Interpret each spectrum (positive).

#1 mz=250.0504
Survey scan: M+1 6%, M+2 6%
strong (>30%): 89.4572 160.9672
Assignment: Composition C7H17KNO4S+; not identified further. Another ion of the same compound would help confirm this. tR 27.6 min. CE 35.
Peak formulas, by exact mass: 160.9672: C3H6KO3S+ (C4H11NO lost)

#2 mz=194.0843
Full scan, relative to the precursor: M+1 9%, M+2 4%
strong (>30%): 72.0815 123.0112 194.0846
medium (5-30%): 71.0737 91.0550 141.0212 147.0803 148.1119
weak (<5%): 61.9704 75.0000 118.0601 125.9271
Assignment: Ion formula probably C7H16NO3S+. tR 27.6 min. CE 35.
Peak formulas, by exact mass: 72.0815: C4H10N+ (C3H6O3S lost); 91.0550: C7H7+ (H9NO3S lost); 123.0112: C3H7O3S+ (C4H9N lost); 194.0846: C7H16NO3S+ precursor

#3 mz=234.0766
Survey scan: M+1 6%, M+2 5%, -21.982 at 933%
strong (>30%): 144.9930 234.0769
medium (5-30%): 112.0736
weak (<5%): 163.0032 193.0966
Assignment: C7H17NNaO4S+; most likely C7H17NO4S as [M+Na]+. No structure assigned. Likely class: Organic sulfonic acids and derivatives. tR 27.7 min. CE 35.
Ranked candidates for C7H17NO4S [M+Na]+: C[N+](C)(CCO)CCCS(=O)(=O)[O-] (0.33); something else (0.67)
Peak formulas, by exact mass: 112.0736: C4H11NNaO+ (C3H6O3S lost); 144.9930: C3H6NaO3S+ (C4H11NO lost); 234.0769: C7H17NNaO4S+ precursor

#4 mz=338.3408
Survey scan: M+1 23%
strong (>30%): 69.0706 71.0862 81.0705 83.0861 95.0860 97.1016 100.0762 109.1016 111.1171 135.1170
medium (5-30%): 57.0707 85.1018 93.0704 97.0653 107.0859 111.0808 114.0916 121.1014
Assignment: C22H44NO+; most likely C22H43NO as [M+H]+. No structure assigned. tR 27.7 min. CE 35.
Peak formulas, by exact mass: 57.0707: C4H9+; 69.0706: C5H9+; 71.0862: C5H11+; 81.0705: C6H9+; 83.0861: C6H11+; 85.1018: C6H13+; 93.0704: C7H9+; 95.0860: C7H11+; 97.0653: C6H9O+; 97.1016: C7H13+; 100.0762: C5H10NO+; 107.0859: C8H11+; 109.1016: C8H13+; 111.0808: C7H11O+; 111.1171: C8H15+; 114.0916: C6H12NO+; 121.1014: C9H13+; 135.1170: C10H15+

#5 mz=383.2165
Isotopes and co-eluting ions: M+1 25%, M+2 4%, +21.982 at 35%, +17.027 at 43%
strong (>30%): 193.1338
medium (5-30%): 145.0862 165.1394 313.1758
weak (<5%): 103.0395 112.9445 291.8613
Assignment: Fragments with one fitting formula: 165.1394 C10H17N2+. Tentative formulas, best first: C19H31N2O6+ (86% of fragment height). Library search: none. tR 27.9 min. CE 35.

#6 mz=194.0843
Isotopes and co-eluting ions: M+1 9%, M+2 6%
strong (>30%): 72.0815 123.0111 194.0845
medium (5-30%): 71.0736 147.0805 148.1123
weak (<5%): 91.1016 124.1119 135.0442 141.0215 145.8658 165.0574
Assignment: [M+H-H2O]+ of C7H17NO4S; a weak lead is 3-[2-hydroxypropyl(methyl)amino]propane-1-sulfonic acid, CC(O)CN(C)CCCS(=O)(=O)O or something close to it. tR 28.0 min. CE 35.
Ranked candidates for C7H17NO4S [M+H-H2O]+: 3-[2-hydroxypropyl(methyl)amino]propane-1-sulfonic acid, CC(O)CN(C)CCCS(=O)(=O)O (0.27); C[N+](C)(CCO)CCCS(=O)(=O)[O-] (0.03); something else (0.70)
Peak formulas, by exact mass: 72.0815: C4H10N+ (C3H6O3S lost); 123.0111: C3H7O3S+ (C4H9N lost); 194.0845: C7H16NO3S+ precursor

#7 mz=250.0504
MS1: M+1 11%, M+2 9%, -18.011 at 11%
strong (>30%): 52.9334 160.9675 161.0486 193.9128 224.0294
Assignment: Likely inorganic or metal-containing ion. tR 28.0 min. CE 35.

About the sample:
Sample origin: Homo sapiens
MS platform: Thermo Q Exactive Orbitrap
Study design: Primary NK cells from human blood and mouse spleen were profiled by metabolomics either freshly isolated or after 3 days of IL-2/IL-15 culture. The design compares naive and cytokine-activated NK cells.
Material: primary NK cells from blood
Time: day 3
Treatment: IL-2 and IL-15 stimulation
Title: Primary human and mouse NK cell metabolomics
